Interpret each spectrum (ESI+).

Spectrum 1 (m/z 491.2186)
229.1582 : 100% C16H21O+
182.0487 : 66% C5H12NO4S+
171.0801 : 25% C12H11O+
230.1603 : 16%
263.0734 : 10%
246.0469 : 7%
199.0756 : 7%
183.1525 : 6%
70.0713 : 6%
164.0390 : 6% C5H10NO3S+
ID: Ion C20H35N4O8S+, likely [M+H]+ of C20H34N4O8S; structure open. Class: Polypeptides. A better scan would help confirm this. (p = 0.83). Retention 136 s.

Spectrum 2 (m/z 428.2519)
244.1324 : 100%
147.0806 : 56% C10H11O+
130.0542 : 18%
157.1376 : 16%
70.0713 : 15%
245.1358 : 14%
86.1019 : 10%
227.1063 : 9% C15H15O2+
ID: Ion formula probably C19H34N5O6+. (p = 0.62). Retention 135 s.
Possible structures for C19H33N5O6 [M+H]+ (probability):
0.09 CCC(C)C(NC(=O)C(C)N)C(=O)N1CCCC1C(=O)NC(CCC(N)=O)C(=O)O (in silico)
0.04 CC(C)CC(NC(=O)C(C)N)C(=O)N1CCCC1C(=O)NC(CCC(N)=O)C(=O)O (in silico)
0.87 something else

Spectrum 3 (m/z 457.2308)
183.1170 : 100% C14H15+
229.1219 : 63% C15H17O2+
118.0917 : 49%
211.1118 : 28% C15H15O+
230.1155 : 28%
244.1337 : 24% C15H18NO2+
436.2295 : 23%
86.1023 : 22%
184.1203 : 18%
266.1297 : 14%
ID: Ion formula probably C20H33N4O8+. The call may need more than this one scan. (p = 0.61). Retention 137 s.

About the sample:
Organism: Staphylococcus aureus
Instrument: maXis
Preparation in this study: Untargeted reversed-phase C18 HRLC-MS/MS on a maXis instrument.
Medium: RPMI
Method: RP-C18 untargeted LC-MS/MS, maXis
Title: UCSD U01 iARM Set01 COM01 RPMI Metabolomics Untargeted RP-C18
Tags: UCSD U01
